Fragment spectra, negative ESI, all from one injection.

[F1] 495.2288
131.0376 8 C8H5NO-•
292.1343 8 C19H18NO2-
320.1290 8 C20H18NO3-
322.1451 6 C20H20NO3-
495.2293 100 C31H31N2O4- (precursor)
Interpretation: Best ion formula, uncertain: C31H31N2O4-. Estimated probability 0.80.

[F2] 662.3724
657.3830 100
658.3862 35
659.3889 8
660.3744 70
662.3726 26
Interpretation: Best ion formula, uncertain: C31H55ClN5O8-. The selected precursor is its M+2 isotope peak.

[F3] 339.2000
183.0123 5 C8H7O3S-
295.2640 2
339.2006 100 C19H31O3S- (precursor)
Interpretation: Likely formula C19H32O3S ([M-H]-, ion C19H31O3S-). A better scan would help confirm this. Estimated probability 0.72.

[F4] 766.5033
78.9589 5 O3P-
279.2330 100 C18H31O2-
766.5078 77 C42H73NO9P- (precursor)
Interpretation: A weak lead: PS O-36:5, C42H74NO9P, [M-H]-. Estimated probability 0.54.

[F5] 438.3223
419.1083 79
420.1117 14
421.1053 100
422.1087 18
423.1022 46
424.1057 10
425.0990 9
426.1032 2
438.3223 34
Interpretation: Best ion formula, uncertain: C25H44NO5-. A better scan would help confirm this. Much of the strong signal is not assigned to this ion.

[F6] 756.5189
255.2334 5 C16H31O2-
279.2332 22 C18H31O2-
281.2488 18 C18H33O2-
295.2281 6 C18H31O3-
297.2438 11 C18H33O3-
756.5215 100 C41H75NO9P- (precursor)
Interpretation: Likely formula C41H76NO9P ([M-H]-, ion C41H75NO9P-). Class: Glycerophospholipids. Estimated probability 0.97.

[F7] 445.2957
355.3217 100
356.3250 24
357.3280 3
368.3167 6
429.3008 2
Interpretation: Ion formula C27H41O5-; adduct and structure open. A better scan would help confirm this. Much of the strong signal is not assigned to this ion.

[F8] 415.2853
75.0087 14 C2H3O3-
343.3007 46 C24H39O- (C2O3 lost)
415.2859 100 C26H39O4- (precursor)
Interpretation: Likely formula C26H40O4 ([M-H]-, ion C26H39O4-). Estimated probability 0.82.
Possible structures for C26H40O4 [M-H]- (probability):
C=C(C)CCCC1(C)CCCC2(C)C1=CCC(C)C2(C)CC(O)C1=CC(=O)OC1O: 13%
C=C(C)CCCC1(C)CCCC2C1=CCC(C)C2(C)CC(O)CC1=CC(=O)OC1O: 5%
not listed: 82%

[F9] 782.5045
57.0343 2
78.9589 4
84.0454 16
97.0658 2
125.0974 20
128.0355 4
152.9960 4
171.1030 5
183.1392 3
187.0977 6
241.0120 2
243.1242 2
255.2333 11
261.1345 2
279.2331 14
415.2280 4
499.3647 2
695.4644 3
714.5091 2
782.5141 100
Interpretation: Low-mass fragments fit 171.1030 C9H15O3-, 128.0355 C5H6NO3-, 125.0974 C8H13O-, 97.0658 C6H9O-, 84.0454 C4H6NO-, 57.0343 C3H5O-.

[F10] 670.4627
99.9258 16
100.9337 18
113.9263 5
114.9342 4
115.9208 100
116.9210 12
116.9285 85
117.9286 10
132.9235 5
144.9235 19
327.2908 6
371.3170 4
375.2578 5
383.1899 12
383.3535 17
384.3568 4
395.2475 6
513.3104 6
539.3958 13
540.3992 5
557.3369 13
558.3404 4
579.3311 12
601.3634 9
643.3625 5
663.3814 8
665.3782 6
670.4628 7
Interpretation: Best ion formula, uncertain: C37H65O10-. The selected precursor is its M+1 isotope peak.

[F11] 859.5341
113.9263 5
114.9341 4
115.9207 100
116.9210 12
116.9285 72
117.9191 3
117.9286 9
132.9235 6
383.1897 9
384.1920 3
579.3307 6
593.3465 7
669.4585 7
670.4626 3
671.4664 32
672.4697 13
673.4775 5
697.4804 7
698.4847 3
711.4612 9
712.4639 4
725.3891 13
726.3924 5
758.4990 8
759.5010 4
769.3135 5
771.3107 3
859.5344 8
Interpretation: Ion formula C45H80O13P-; adduct and structure open. A better scan would help confirm this. Much of the strong signal is not assigned to this ion.

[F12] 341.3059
267.2697 33 C18H35O- (C3H6O2 lost)
295.3008 61 C20H39O- (CH2O2 lost)
341.3063 100 C21H41O3- (precursor)
Interpretation: Ion formula C21H41O3-; adduct and structure open. Class: Fatty Acyls. Estimated probability 1.00.

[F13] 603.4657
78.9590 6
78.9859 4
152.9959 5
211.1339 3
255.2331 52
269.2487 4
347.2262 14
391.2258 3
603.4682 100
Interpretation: Formula candidates: C36H64N2O3P-, score 0.86. The first would be C36H65N2O3P as [M-H]-.

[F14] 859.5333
833.5186 100 C43H78O13P- (C2H2 lost)
834.5218 49
835.5259 16
836.5304 4
859.5336 9 C45H80O13P- (precursor)
Interpretation: Likely formula C45H81O13P ([M-H]-, ion C45H80O13P-). A better scan would help confirm this. Estimated probability 0.92.

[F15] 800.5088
78.9589 31 O3P-
152.9960 42 C3H6O5P-
255.2334 63 C16H31O2-
269.2492 19 C17H33O2-
279.2332 33 C18H31O2-
391.2260 28 C19H36O6P-
671.4670 42 C37H68O8P-
685.4824 15 C38H70O8P-
754.5844 19
800.5117 100 C42H75NO11P- (precursor)
Interpretation: A weak lead: PS 36:3;O, C42H76NO11P, [M-H]-. Estimated probability 0.65.

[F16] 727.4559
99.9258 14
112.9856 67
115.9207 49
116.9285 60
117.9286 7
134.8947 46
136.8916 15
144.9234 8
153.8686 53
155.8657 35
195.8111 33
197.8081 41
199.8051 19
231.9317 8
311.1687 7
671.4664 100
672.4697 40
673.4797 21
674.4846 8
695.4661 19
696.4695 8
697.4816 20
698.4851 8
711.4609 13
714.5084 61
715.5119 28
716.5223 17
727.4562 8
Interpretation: Ion formula C39H68O10P-; adduct and structure open. A better scan would help confirm this. Much of the strong signal is not assigned to this ion.

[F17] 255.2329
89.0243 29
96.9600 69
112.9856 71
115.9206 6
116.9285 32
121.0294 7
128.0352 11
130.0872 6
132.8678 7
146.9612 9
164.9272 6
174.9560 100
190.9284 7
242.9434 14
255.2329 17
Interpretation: Best ion formula, uncertain: C16H31O2-. Much of the strong signal is not assigned to this ion.
